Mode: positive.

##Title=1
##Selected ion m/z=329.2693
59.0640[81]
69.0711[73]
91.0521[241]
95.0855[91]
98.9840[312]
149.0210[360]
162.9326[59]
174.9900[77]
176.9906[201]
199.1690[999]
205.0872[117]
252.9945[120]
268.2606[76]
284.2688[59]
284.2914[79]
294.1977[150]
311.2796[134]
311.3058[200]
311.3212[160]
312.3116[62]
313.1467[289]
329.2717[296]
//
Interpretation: Ion formula C19H37O4+; adduct and structure open. This ion alone may not settle the call. Retention 3.0 min.

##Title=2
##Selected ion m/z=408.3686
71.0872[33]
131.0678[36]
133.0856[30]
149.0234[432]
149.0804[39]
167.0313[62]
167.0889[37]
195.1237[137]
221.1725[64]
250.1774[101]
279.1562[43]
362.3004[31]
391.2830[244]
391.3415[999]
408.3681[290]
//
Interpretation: Tentative composition C22H50NO5+. (p = 0.66). Retention 3.0 min.
Chance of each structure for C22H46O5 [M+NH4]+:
- 0.21 2-[2-[2-(2-tetradecoxyethoxy)ethoxy]ethoxy]ethanol, CCCCCCCCCCCCCCOCCOCCOCCOCCO
- 0.14 CC(C)CCCC(C)CCCC(C)CCCOCC(O)COCC(O)CO
- 0.03 3-(3-hexadecoxy-2-hydroxypropoxy)propane-1,2-diol, CCCCCCCCCCCCCCCCOCC(O)COCC(O)CO
- 0.62 other
Fragment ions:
- 408.3681 C22H50NO5+ (precursor)
- 391.3415 C22H47O5+ (loss of NH3)
- 195.1237 C8H19O5+

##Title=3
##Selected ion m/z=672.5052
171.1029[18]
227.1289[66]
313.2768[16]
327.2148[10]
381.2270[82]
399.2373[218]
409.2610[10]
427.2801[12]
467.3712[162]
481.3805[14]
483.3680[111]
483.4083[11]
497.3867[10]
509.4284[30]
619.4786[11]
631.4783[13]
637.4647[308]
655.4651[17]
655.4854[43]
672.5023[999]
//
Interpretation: Tentative composition C37H70NO9+. Retention 3.1 min.
Fragment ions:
- 672.5023 C37H70NO9+ (precursor)
- 637.4647 C37H65O8+ (loss of H2O + NH3)
- 631.4783 C35H67O9+ (loss of C2H3N)
- 483.3680 C28H51O6+
- 467.3712 C28H51O5+
- 399.2373 C21H35O7+
- 227.1289 C12H19O4+

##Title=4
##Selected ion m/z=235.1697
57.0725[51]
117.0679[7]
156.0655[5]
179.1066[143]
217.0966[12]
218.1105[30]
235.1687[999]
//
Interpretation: Likely 3,5-Ditert-butyl-4-hydroxybenzaldehyde, CC(C)(C)c1cc(C=O)cc(C(C)(C)C)c1O (C15H22O2, [M+H]+). (p = 0.74). Retention 3.1 min.
Chance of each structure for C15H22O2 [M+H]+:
- 0.74 3,5-Ditert-butyl-4-hydroxybenzaldehyde, CC(C)(C)c1cc(C=O)cc(C(C)(C)C)c1O
- 0.18 3,5-Di-tert-butylsalicylaldehyde, CC(C)(C)c1cc(C=O)c(O)c(C(C)(C)C)c1
- 0.08 other
Fragment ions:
- 235.1687 C15H23O2+ (precursor)
- 179.1066 C11H15O2+ from *c1cc(C=O)cc(C(C)(C)C)c1O

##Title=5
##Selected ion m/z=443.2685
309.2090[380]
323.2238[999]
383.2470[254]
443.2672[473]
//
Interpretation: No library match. Candidate ion formulas, none certain: C29H35N2O2+ 0.14. Losses from the precursor: C2H4O2 to 383.2470. Retention 3.2 min.

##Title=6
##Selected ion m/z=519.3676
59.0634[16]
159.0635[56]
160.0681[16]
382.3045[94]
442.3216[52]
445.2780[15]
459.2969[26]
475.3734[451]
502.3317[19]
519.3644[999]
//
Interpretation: Tentative composition C29H52NaO6+. This ion alone may not settle the call. (p = 0.67). Retention 3.2 min.
Fragment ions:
- 519.3644 C29H52NaO6+ (precursor)
- 475.3734 C28H52NaO4+ (loss of CO2)
- 159.0635 C5H12NaO4+

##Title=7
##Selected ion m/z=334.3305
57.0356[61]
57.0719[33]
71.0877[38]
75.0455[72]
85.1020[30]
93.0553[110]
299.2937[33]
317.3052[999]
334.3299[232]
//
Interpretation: A weak lead: MG O-16:0, C19H40O3, [M+NH4]+. (p = 0.68). Retention 3.3 min.
Fragment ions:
- 334.3299 C19H44NO3+ (precursor)
- 317.3052 C19H41O3+ (loss of NH3)
- 93.0553 C3H9O3+

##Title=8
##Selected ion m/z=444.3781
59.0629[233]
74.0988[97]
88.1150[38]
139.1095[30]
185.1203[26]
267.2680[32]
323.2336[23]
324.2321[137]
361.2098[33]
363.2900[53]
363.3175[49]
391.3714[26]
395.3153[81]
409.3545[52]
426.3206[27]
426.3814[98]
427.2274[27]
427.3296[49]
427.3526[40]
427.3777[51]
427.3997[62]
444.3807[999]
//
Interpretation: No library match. Formula: undetermined. Losses from the precursor: NH3 to 427.3526. Retention 3.3 min.

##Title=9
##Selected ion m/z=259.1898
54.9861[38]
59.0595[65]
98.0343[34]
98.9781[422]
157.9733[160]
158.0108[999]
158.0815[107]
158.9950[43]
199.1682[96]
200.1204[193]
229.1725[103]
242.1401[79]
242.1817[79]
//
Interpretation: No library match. Formula: undetermined. Low-mass fragments fit 59.0595 C2H7N2+. Retention 3.4 min.

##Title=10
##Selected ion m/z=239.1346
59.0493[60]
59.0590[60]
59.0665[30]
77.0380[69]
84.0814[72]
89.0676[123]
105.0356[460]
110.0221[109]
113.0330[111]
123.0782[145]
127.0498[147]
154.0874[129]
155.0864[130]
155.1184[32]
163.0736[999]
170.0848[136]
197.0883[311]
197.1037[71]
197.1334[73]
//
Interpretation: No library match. Formula: undetermined. Losses from the precursor: C3H6 to 197.0883. Low-mass fragments fit 84.0814 C5H10N+. Retention 3.4 min.

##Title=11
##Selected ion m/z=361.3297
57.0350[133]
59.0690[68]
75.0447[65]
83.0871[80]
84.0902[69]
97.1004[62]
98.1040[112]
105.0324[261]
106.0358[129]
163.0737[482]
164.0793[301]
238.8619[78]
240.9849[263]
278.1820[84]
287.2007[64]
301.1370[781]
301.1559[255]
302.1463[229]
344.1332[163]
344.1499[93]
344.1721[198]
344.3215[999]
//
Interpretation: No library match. Formula: undetermined. Low-mass fragments fit 97.1004 C7H13+, 75.0447 C3H7O2+. Retention 3.4 min.

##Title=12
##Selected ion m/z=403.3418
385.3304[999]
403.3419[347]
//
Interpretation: Tentatively [3-hydroxy-2,2-bis(hydroxymethyl)propyl] octadecanoate, CCCCCCCCCCCCCCCCCC(=O)OCC(CO)(CO)CO or a related isomer (C23H46O5, [M+H]+). Class: Fatty Acyls. (p = 0.51). Retention 3.4 min.
Chance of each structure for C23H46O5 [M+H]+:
- 0.22 [3-hydroxy-2,2-bis(hydroxymethyl)propyl] octadecanoate, CCCCCCCCCCCCCCCCCC(=O)OCC(CO)(CO)CO
- 0.06 CC(CCC(C(=O)OCC(CO)(CO)CO)C(C)CC(C)(C)C)CC(C)(C)C
- 0.72 other
Fragment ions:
- 403.3419 C23H47O5+ (precursor)
- 385.3304 C23H45O4+ (loss of H2O)

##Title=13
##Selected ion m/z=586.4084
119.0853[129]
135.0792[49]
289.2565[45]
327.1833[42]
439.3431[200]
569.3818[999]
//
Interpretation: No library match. Formula: undetermined. Losses from the precursor: NH3 to 569.3818. Low-mass fragments fit 119.0853 C9H11+. Retention 3.4 min.

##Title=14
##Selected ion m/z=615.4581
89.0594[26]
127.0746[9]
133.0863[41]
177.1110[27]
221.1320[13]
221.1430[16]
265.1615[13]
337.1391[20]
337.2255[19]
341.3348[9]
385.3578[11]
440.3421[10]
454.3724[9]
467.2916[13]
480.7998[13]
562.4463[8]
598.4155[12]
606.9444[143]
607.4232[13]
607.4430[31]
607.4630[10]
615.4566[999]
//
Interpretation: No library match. Formula: undetermined. Low-mass fragments fit 133.0863 C6H13O3+, 89.0594 C4H9O2+. Possible markers: 133.0863 (polyethylene glycol unit), 89.0594 (polyethylene glycol unit). Retention 3.5 min.

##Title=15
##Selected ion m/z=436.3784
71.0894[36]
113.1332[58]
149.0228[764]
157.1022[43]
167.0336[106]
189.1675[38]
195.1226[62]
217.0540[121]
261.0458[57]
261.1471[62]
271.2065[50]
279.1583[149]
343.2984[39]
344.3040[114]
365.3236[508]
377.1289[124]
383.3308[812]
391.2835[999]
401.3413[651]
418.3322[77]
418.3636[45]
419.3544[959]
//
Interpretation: Tentative composition C27H50NO3+. A better scan would help confirm this. Retention 3.6 min.

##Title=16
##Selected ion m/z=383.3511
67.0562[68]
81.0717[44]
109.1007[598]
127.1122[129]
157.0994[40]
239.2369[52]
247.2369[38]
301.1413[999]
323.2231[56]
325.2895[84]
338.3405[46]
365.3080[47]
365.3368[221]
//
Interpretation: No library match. Formula: undetermined. Low-mass fragments fit 127.1122 C8H15O+, 109.1007 C8H13+. Retention 3.6 min.

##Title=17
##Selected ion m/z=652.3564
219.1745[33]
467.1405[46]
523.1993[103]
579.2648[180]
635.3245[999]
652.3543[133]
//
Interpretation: Tentative composition C34H56NO7P2+. (p = 0.57). Retention 3.7 min.
Fragment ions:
- 652.3543 C34H56NO7P2+ (precursor)
- 635.3245 C34H53O7P2+ (loss of NH3)
- 579.2648 C30H45O7P2+ (loss of C4H11N)
- 523.1993 C26H37O7P2+
- 467.1405 C22H29O7P2+

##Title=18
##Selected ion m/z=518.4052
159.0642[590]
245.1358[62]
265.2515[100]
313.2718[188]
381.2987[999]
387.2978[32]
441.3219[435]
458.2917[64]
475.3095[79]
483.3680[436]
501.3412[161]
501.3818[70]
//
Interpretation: Tentative composition C28H56NO7+. (p = 0.70). Retention 3.8 min.
Fragment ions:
- 483.3680 C28H51O6+ (loss of H2O + NH3)
- 441.3219 C25H45O6+ (loss of C3H11NO)
- 313.2718 C19H37O3+
- 265.2515 C18H33O+
- 159.0642 C7H11O4+

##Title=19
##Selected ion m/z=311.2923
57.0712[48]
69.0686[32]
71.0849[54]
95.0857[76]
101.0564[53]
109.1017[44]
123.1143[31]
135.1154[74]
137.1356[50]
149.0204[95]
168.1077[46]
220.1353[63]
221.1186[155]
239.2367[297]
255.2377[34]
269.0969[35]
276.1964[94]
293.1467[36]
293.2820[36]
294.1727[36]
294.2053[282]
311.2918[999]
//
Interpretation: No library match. Formula: undetermined. Losses from the precursor: H2O to 293.2820. Low-mass fragments fit 109.1017 C8H13+, 95.0857 C7H11+, 71.0849 C5H11+. Retention 3.9 min.

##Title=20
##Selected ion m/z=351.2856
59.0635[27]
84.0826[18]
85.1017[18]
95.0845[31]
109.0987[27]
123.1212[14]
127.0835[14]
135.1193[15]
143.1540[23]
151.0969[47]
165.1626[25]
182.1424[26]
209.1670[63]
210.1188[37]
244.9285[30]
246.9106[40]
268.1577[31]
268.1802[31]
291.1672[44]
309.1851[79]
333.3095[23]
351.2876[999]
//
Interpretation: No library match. Formula: undetermined. Low-mass fragments fit 143.1540 C8H19N2+, 85.1017 C6H13+. Retention 3.9 min.

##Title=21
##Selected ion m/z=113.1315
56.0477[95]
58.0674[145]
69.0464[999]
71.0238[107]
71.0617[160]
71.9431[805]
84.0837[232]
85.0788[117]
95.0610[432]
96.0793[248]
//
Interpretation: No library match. Formula: undetermined. Retention 4.0 min.

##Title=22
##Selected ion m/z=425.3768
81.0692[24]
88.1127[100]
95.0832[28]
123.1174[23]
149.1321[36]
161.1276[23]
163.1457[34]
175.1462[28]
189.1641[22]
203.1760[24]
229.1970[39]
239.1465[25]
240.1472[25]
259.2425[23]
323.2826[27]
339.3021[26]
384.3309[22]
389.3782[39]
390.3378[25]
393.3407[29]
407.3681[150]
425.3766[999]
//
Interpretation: Ion formula C30H49O+; adduct and structure open. Retention 4.1 min.

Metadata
Run type: pooled QC
Method: QTOF positive mode
Data set: Metabolomics Workbench ST000684 - GNPS - Effect of fatty acids on macrophage (wild type versus knockout) lipid levels
